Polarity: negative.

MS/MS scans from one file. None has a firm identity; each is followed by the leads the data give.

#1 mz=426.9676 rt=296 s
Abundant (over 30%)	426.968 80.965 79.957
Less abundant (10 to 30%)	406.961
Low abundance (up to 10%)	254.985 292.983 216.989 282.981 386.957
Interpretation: Reads as inorganic or metal-containing ion.

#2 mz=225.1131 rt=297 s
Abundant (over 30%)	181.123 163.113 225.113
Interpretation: Likely formula C12H18O4 ([M-H]-, ion C12H17O4-).
Assigned peaks: 163.113 = C11H15O- loss of CH2O3; 181.123 = C11H17O2- loss of CO2; 225.113 = C12H17O4- (precursor)

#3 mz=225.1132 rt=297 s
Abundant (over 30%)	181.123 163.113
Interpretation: Likely formula C12H18O4 ([M-H]-, ion C12H17O4-).
Assigned peaks: 163.113 = C11H15O- loss of CH2O3; 181.123 = C11H17O2- loss of CO2

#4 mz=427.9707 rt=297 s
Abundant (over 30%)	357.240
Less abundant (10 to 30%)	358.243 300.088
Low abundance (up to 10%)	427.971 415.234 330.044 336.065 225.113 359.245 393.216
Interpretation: Reads as inorganic or metal-containing ion. This scan alone may not settle the call.

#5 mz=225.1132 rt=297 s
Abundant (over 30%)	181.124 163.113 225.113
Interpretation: Likely formula C12H18O4 ([M-H]-, ion C12H17O4-).
Assigned peaks: 163.113 = C11H15O- loss of CH2O3; 181.124 = C11H17O2- loss of CO2; 225.113 = C12H17O4- (precursor)

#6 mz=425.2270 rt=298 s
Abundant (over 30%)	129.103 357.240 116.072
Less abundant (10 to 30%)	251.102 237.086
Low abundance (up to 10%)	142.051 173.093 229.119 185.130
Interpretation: Likely formula C18H34N2O5 ([M-H+HCOONa]-, ion C19H34N2NaO7-). Another ion of the same compound would help confirm this.
Assigned peaks: 116.072 = C5H10NO2-; 129.103 = C6H13N2O-; 142.051 = C6H8NO3-; 173.093 = C7H13N2O3-; 185.130 = C9H17N2O2-; 229.119 = C10H17N2O4- loss of C9H17NaO3; 237.086 = C9H14N2NaO4- loss of C10H20O3; 251.102 = C10H16N2NaO4- loss of C9H18O3; 357.240 = C18H33N2O5- loss of CHNaO2

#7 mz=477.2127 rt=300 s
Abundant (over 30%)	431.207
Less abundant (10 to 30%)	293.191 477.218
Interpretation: Ion formula C25H33O9-; adduct and structure open.
Assigned peaks: 293.191 = C21H25O- loss of C4H8O8; 431.207 = C24H31O7- loss of CH2O2; 477.218 = C25H33O9- (precursor)

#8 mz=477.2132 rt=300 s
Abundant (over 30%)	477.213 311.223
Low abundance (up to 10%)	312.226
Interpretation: Ion formula C25H33O9-; adduct and structure open. This scan alone may not settle the call.

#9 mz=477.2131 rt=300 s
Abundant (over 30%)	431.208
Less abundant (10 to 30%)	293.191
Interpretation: Ion formula C25H33O9-; adduct and structure open.
Assigned peaks: 293.191 = C21H25O- loss of C4H8O8; 431.208 = C24H31O7- loss of CH2O2

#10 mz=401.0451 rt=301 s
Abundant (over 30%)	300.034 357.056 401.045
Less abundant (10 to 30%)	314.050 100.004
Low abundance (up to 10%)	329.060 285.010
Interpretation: Likely formula C18H14N2O7S ([M-H]-, ion C18H13N2O7S-).
Assigned peaks: 100.004 = C3H2NO3-; 300.034 = C15H10NO4S- loss of C3H3NO3; 314.050 = C16H12NO4S- loss of C2HNO3; 329.060 = C16H13N2O4S- loss of C2O3; 357.056 = C17H13N2O5S- loss of CO2; 401.045 = C18H13N2O7S- (precursor)

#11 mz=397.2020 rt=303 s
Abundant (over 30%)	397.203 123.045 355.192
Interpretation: Likely formula C24H30O5 ([M-H]-, ion C24H29O5-).
Assigned peaks: 123.045 = C7H7O2-; 355.192 = C22H27O4- loss of C2H2O; 397.203 = C24H29O5- (precursor)

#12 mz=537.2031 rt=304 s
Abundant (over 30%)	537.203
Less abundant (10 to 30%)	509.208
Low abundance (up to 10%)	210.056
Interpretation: Ion formula C32H29N2O6-; adduct and structure open. This scan alone may not settle the call.
Assigned peaks: 210.056 = C13H8NO2-; 509.208 = C31H29N2O5- loss of CO; 537.203 = C32H29N2O6- (precursor)

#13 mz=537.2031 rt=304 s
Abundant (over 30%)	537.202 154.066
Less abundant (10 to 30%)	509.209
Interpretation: Tentative composition C32H29N2O6-.
Assigned peaks: 154.066 = C11H8N-; 509.209 = C31H29N2O5- loss of CO; 537.202 = C32H29N2O6- (precursor)

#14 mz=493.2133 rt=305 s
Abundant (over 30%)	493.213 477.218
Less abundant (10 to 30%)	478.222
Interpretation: Tentative composition C31H29N2O4-.

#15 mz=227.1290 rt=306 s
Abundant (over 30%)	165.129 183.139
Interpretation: Tentatively the lipid FA 12:2;O2 (C12H20O4, [M-H]-).
Assigned peaks: 165.129 = C11H17O- loss of CH2O3; 183.139 = C11H19O2- loss of CO2

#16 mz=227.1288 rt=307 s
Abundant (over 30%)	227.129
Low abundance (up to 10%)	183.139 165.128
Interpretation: Tentatively the lipid FA 12:2;O2 (C12H20O4, [M-H]-).
Assigned peaks: 165.128 = C11H17O- loss of CH2O3; 183.139 = C11H19O2- loss of CO2; 227.129 = C12H19O4- (precursor)

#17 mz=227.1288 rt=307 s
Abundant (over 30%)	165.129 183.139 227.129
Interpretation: Tentatively the lipid FA 12:2;O2 (C12H20O4, [M-H]-).
Assigned peaks: 165.129 = C11H17O- loss of CH2O3; 183.139 = C11H19O2- loss of CO2; 227.129 = C12H19O4- (precursor)

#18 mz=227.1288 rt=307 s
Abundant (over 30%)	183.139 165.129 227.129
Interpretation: Tentatively the lipid FA 12:2;O2 (C12H20O4, [M-H]-).
Assigned peaks: 165.129 = C11H17O- loss of CH2O3; 183.139 = C11H19O2- loss of CO2; 227.129 = C12H19O4- (precursor)

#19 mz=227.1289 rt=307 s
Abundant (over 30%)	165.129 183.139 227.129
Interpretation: Tentatively the lipid FA 12:2;O2 (C12H20O4, [M-H]-).
Assigned peaks: 165.129 = C11H17O- loss of CH2O3; 183.139 = C11H19O2- loss of CO2; 227.129 = C12H19O4- (precursor)

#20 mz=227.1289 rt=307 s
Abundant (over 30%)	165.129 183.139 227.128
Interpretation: Tentatively the lipid FA 12:2;O2 (C12H20O4, [M-H]-).
Assigned peaks: 165.129 = C11H17O- loss of CH2O3; 183.139 = C11H19O2- loss of CO2; 227.128 = C12H19O4- (precursor)

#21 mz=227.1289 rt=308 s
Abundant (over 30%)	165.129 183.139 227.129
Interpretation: Tentatively the lipid FA 12:2;O2 (C12H20O4, [M-H]-).
Assigned peaks: 165.129 = C11H17O- loss of CH2O3; 183.139 = C11H19O2- loss of CO2; 227.129 = C12H19O4- (precursor)

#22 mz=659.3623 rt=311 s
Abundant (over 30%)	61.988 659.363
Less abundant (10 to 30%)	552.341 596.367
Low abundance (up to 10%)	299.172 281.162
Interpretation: No confident match or formula.

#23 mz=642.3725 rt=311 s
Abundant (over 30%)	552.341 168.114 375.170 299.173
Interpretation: Tentative composition C30H52N5O10-.
Assigned peaks: 168.114 = C8H14N3O-; 299.173 = C13H23N4O4-; 552.341 = C27H46N5O7- loss of C3H6O3

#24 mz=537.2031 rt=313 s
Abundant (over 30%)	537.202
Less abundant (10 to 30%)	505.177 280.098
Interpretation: Ion formula C32H29N2O6-; adduct and structure open.
Assigned peaks: 280.098 = C17H14NO3-; 505.177 = C31H25N2O5- loss of CH4O; 537.202 = C32H29N2O6- (precursor)

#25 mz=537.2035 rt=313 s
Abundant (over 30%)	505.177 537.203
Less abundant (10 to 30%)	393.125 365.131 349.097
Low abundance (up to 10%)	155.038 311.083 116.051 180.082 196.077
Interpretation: Ion formula C32H29N2O6-; adduct and structure open. This scan alone may not settle the call.
Assigned peaks: 116.051 = C8H6N-; 180.082 = C13H10N-; 196.077 = C13H10NO-; 311.083 = C20H11N2O2-; 393.125 = C25H17N2O3- loss of C7H12O3; 505.177 = C31H25N2O5- loss of CH4O; 537.203 = C32H29N2O6- (precursor)

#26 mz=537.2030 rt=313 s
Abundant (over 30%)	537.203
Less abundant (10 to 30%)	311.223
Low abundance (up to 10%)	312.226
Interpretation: Ion formula C32H29N2O6-; adduct and structure open. This scan alone may not settle the call.

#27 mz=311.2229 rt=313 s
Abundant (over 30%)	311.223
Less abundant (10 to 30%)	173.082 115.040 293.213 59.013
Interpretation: Likely the lipid FA 18:2;O2 (C18H32O4, [M-H]-).
Assigned peaks: 59.013 = C2H3O2-; 115.040 = C5H7O3- loss of C13H24O; 173.082 = C8H13O4- loss of C10H18; 293.213 = C18H29O3- loss of H2O; 311.223 = C18H31O4- (precursor)

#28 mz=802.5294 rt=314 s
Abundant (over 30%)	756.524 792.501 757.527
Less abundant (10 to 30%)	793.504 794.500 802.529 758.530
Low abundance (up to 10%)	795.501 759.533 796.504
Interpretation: Ion formula C38H72N7O11-; adduct and structure open. Another ion of the same compound would help confirm this.

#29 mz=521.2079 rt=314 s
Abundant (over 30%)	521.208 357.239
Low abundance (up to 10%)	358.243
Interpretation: Ion formula C32H29N2O5-; adduct and structure open. This scan alone may not settle the call.

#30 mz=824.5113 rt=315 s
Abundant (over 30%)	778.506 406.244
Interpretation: Tentative composition C38H71N7NaO11-. Another ion of the same compound would help confirm this.
Assigned peaks: 778.506 = C37H69N7NaO9- loss of CH2O2

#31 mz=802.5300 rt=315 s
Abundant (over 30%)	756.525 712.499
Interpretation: Ion formula C38H72N7O11-; adduct and structure open. Another ion of the same compound would help confirm this.
Assigned peaks: 712.499 = C35H66N7O8- loss of C3H6O3; 756.525 = C37H70N7O9- loss of CH2O2

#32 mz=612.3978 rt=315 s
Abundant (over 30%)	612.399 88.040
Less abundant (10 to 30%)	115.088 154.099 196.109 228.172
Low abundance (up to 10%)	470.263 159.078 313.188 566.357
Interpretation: Tentative composition C30H54N5O8-.
Assigned peaks: 88.040 = C3H6NO2-; 115.088 = C5H11N2O-; 154.099 = C7H12N3O-; 159.078 = C6H11N2O3-; 196.109 = C9H14N3O2-; 228.172 = C11H22N3O2-; 313.188 = C14H25N4O4-; 470.263 = C21H36N5O7- loss of C9H18O; 566.357 = C28H48N5O7- loss of C2H6O; 612.399 = C30H54N5O8- (precursor)

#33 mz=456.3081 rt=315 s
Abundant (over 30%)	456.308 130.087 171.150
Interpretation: Likely formula C23H43N3O6 ([M-H]-, ion C23H42N3O6-). This scan alone may not settle the call.
Assigned peaks: 130.087 = C6H12NO2-; 171.150 = C9H19N2O-; 456.308 = C23H42N3O6- (precursor)

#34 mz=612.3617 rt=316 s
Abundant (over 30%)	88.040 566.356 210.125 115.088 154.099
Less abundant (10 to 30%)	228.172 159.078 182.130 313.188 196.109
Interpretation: Tentative composition C29H50N5O9-.
Assigned peaks: 88.040 = C3H6NO2-; 115.088 = C5H11N2O-; 154.099 = C7H12N3O-; 159.078 = C6H11N2O3-; 182.130 = C9H16N3O-; 196.109 = C9H14N3O2-; 210.125 = C10H16N3O2-; 228.172 = C11H22N3O2-; 313.188 = C14H25N4O4-; 566.356 = C28H48N5O7- loss of CH2O2
